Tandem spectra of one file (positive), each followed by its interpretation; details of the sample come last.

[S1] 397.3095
57.0707  27 C4H9+ / 69.0706  23 C5H9+ / 81.0705  39 C6H9+ / 93.0702  27 C7H9+ / 95.0860  54 C7H11+
107.0860  44 C8H11+ / 109.1015  31 C8H13+ / 121.1013  22 C9H13+ / 133.1016  23 C10H13+ / 145.1013  35 C11H13+
159.1167  25 C12H15+ / 163.1123  23 C11H15O+ / 173.0960  26 C12H13O+ / 183.1174  22 C14H15+ / 191.1063  42 C12H15O2+
197.1325  25 C15H17+ / 239.1787  33 / 267.1746  31 C19H23O+ / 351.3044  96 / 369.3149  68
379.2985  61 / 397.3105  100 C27H41O2+ (precursor)
Interpretation: Composition C27H41O2+; not identified further. Class: Steroids and steroid derivatives. tR 17.7 min.

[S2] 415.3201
69.0705  33 C5H9+ / 81.0705  73 C6H9+ / 93.0703  39 C7H9+ / 95.0859  97 C7H11+ / 97.1015  36 C7H13+
107.0859  61 C8H11+ / 109.1016  62 C8H13+ / 123.1170  40 C9H15+ / 145.1011  39 C11H13+ / 173.0959  64 C12H13O+
185.1328  34 C14H17+ / 191.1063  49 C12H15O2+ / 205.1953  52 C15H25+ / 267.1737  43 / 297.2595  35 C22H33+
337.2888  55 / 351.3044  55 / 361.2882  38 / 369.3150  51 / 379.2980  100
397.3109  55 C27H41O2+ loss of H2O / 415.3236  33 C27H43O3+ (precursor)
Interpretation: Composition C27H43O3+; not identified further. tR 17.7 min.

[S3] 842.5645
67.0549  2 / 69.0706  4 / 79.0546  3 / 83.0862  3 / 86.0969  47 C5H12N+
91.0546  2 / 93.0704  4 C7H9+ / 95.0860  4 / 105.0704  3 / 109.1015  2
121.1017  3 / 133.1017  2 / 135.1166  2 / 146.9817  100 C2H5NaO4P+ / 184.0733  61
338.0593  2 / 353.3060  11 C22H41O3+ / 487.2184  5 / 549.1946  2 / 637.5162  4
659.5008  34 / 836.7689  3
Interpretation: Ion C47H82NNaO8P+, likely [M+Na]+ of C47H82NO8P; structure open. tR 17.7 min.

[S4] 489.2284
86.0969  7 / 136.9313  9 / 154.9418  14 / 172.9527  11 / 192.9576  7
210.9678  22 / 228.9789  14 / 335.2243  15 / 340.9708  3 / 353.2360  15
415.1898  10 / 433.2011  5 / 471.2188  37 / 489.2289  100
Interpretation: Losses from the precursor: H2O to 471.2188. Small ions: 86.0969 C5H12N+. tR 17.7 min.

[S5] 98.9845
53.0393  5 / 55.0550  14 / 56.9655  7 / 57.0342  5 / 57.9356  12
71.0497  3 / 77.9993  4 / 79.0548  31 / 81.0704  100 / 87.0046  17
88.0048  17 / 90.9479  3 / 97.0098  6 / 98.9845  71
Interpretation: Best ion formula, uncertain: H4O4P+. Possibly formed in the source. Some main peaks are unassigned, so the spectrum may be mixed. tR 17.8 min.

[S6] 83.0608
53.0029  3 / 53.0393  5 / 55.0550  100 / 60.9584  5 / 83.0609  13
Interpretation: Composition C4H7N2+; not identified further. tR 17.8 min.

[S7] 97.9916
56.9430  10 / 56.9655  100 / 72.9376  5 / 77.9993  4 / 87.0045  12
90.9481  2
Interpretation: Likely inorganic or metal-containing ion. This scan alone may not settle the call. tR 17.9 min.

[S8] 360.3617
58.0659  15 C3H8N+ / 91.0546  44 C7H7+ / 119.0859  1 / 268.2997  33 / 360.3622  100 C25H46N+ (precursor)
Interpretation: [M]+ of C25H46N; probably Cetalkonium, CCCCCCCCCCCCCCCC[N+](C)(C)Cc1ccccc1 or a near isomer. Class: Benzene and substituted derivatives. tR 18.0 min.
Structure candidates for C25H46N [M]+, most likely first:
  Cetalkonium, CCCCCCCCCCCCCCCC[N+](C)(C)Cc1ccccc1: 0.81
  something else: 0.19

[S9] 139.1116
55.0187  5 C3H3O+ loss of C6H12 / 55.0550  17 C4H7+ loss of C5H8O / 56.9430  13 / 56.9656  100 / 67.0549  6 C5H7+ loss of C4H8O
69.0342  4 C4H5O+ loss of C5H10 / 69.0706  28 C5H9+ loss of C4H6O / 72.9378  10 / 79.0548  8 C6H7+ loss of C3H8O / 81.0704  18 C6H9+ loss of C3H6O
83.0497  18 C5H7O+ loss of C4H8 / 83.0862  8 C6H11+ loss of C3H4O / 90.9481  3 / 93.0704  23 C7H9+ loss of C2H6O / 95.0859  22 C7H11+ loss of C2H4O
97.0652  24 C6H9O+ loss of C3H6 / 97.1017  5 C7H13+ loss of C2H2O / 97.9916  4 / 113.9640  14 / 116.9721  14
121.1013  18 C9H13+ loss of H2O / 139.1118  64 C9H15O+ (precursor)
Interpretation: Composition C9H15O+; not identified further. tR 18.0 min.
Structure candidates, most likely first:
  Trans,cis-2,6-Nonadienal, CCC=CCCC=CC=O as [M+H]+: 0.05
  4-Hydroxynonenal, CCCCCC(O)C=CC=O as [M+H-H2O]+: 0.05
  2-prop-2-enylcyclohexan-1-one, C=CCC1CCCCC1=O as [M+H]+: 0.03
  something else: 0.87

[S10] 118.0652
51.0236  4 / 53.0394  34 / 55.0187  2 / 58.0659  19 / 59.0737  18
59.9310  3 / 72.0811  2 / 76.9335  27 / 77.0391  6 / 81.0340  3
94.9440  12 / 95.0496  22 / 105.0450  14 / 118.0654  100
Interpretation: Composition C8H8N+; not identified further. tR 18.1 min.

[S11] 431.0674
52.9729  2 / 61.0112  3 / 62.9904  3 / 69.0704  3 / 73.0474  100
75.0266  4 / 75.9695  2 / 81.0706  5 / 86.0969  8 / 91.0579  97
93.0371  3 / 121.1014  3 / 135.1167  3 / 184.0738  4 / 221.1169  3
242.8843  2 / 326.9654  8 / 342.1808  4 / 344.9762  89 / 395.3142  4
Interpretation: Small ions: 86.0969 C5H12N+, 81.0706 C6H9+. tR 18.1 min.

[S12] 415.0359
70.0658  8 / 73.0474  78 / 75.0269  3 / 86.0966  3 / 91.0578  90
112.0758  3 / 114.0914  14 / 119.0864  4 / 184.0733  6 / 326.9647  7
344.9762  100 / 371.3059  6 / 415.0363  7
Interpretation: Small ions: 114.0914 C6H12NO+, 70.0658 C4H8N+. tR 18.1 min.

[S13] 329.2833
81.0705  31 C6H9+ / 93.0704  31 C7H9+ / 95.0859  36 C7H11+ / 98.9844  47 / 107.0859  25 C8H11+
109.1016  38 C8H13+ / 121.1018  27 C9H13+ / 133.1014  31 C10H13+ / 135.1169  27 C10H15+ / 147.1166  33 C11H15+
149.1329  23 C11H17+ / 159.1172  26 C12H15+ / 161.1320  20 C12H17+ / 173.1333  23 C13H17+ / 175.1485  22 C13H19+
177.1641  22 C13H21+ / 201.1643  20 C15H21+ / 255.2095  20 / 271.2413  70 / 285.2326  100
311.2730  27 / 329.2861  49 C23H37O+ (precursor)
Interpretation: Composition C23H37O+; not identified further. tR 18.1 min.

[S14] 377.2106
57.0706  29 C4H9+ / 71.0498  10 C4H7O+ / 81.0705  12 C6H9+ / 91.0545  9 C7H7+ / 93.0704  45 C7H9+
95.0860  30 C7H11+ / 107.0857  16 C8H11+ / 109.0656  12 C7H9O+ / 119.0860  19 C9H11+ / 121.1017  14 C9H13+
133.1013  21 C10H13+ / 145.1017  14 C11H13+ / 147.1169  15 C11H15+ / 173.1327  14 C13H17+ / 187.0753  100 C12H11O2+
199.0762  16 C13H11O2+ / 223.1129  9 C16H15O+ / 225.0916  24 C15H13O2+ / 227.1070  28 C15H15O2+ / 275.1428  11
294.1897  9 / 303.1895  9
Interpretation: Best ion formula, uncertain: C25H29O3+. tR 18.2 min.

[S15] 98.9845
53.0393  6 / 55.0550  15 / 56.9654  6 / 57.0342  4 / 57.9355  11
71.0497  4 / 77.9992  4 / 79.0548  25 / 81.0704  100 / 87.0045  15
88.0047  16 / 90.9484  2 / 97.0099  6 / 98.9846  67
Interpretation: Best ion formula, uncertain: H4O4P+. Possibly formed in the source. Some main peaks are unassigned, so the spectrum may be mixed. tR 18.2 min.

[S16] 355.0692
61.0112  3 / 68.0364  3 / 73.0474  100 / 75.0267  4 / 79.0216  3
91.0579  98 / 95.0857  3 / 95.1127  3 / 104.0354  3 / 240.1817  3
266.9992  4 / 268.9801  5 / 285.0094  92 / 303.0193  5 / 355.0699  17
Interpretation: Likely siloxane background ion. tR 18.2 min.

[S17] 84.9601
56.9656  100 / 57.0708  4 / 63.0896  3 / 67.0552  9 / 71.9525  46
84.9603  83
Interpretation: Likely inorganic or metal-containing ion. tR 18.2 min.

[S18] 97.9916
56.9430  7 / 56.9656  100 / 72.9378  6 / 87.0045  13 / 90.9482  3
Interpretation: Likely inorganic or metal-containing ion. tR 18.3 min.

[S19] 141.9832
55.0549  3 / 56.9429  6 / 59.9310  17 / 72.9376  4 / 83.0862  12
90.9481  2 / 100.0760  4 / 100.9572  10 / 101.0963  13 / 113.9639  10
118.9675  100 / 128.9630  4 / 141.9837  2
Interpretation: Likely inorganic or metal-containing ion. tR 18.4 min.

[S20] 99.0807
53.0393  5 C4H5+ loss of C2H6O / 55.0550  17 C4H7+ loss of C2H4O / 56.9655  6 / 57.0342  5 C3H5O+ loss of C3H6 / 57.9355  14
71.0497  3 / 79.0548  30 / 81.0704  100 C6H9+ loss of H2O / 87.0046  6 / 88.0047  19
97.0097  8 / 99.0808  31 C6H11O+ (precursor)
Interpretation: Ion C6H11O+, likely [M+H]+ of C6H10O; structure open. tR 18.4 min.
Structure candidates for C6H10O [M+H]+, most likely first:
  Cyclohexanone, O=C1CCCCC1: 0.10
  something else: 0.90

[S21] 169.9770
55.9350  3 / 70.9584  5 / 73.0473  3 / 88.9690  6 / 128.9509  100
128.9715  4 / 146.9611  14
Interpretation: Likely inorganic or metal-containing ion. tR 18.4 min.

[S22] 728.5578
55.0550  37 C4H7+ / 57.0342  26 C3H5O+ / 57.0706  54 C4H9+ / 67.0549  16 C5H7+ / 69.0706  83 C5H9+
71.0863  34 C5H11+ / 81.0704  28 C6H9+ / 83.0860  92 C6H11+ / 85.1018  18 C6H13+ / 86.0968  4 C5H12N+
95.0860  21 C7H11+ / 97.1016  100 C7H13+ / 109.1016  12 C8H13+ / 111.1170  41 C8H15+ / 123.1173  6 C9H15+
125.1326  10 C9H17+ / 146.9819  6 / 184.0735  19 C5H15NO4P+ / 208.1222  4 / 306.2793  9 C20H36NO+
587.5471  6 / 676.6707  4
Interpretation: Best ion formula, uncertain: C41H79NO7P+. tR 18.5 min.

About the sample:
Sample origin: Caenorhabditis elegans
MS platform: Q Exactive HF
Study design: Comparative metabolomics of C. elegans mutants lacking lysosome-related organelles (glo-1) or carboxylesterases (cest genes) against wild type, to find which modular ascarosides and glucosides depend on them. Worm body (endo) and spent medium (exo) extracts were analysed.
Method: MS2 acquisition: top5
Genotype: wild type (N2)
Material: spent medium (exo-metabolome)
Study: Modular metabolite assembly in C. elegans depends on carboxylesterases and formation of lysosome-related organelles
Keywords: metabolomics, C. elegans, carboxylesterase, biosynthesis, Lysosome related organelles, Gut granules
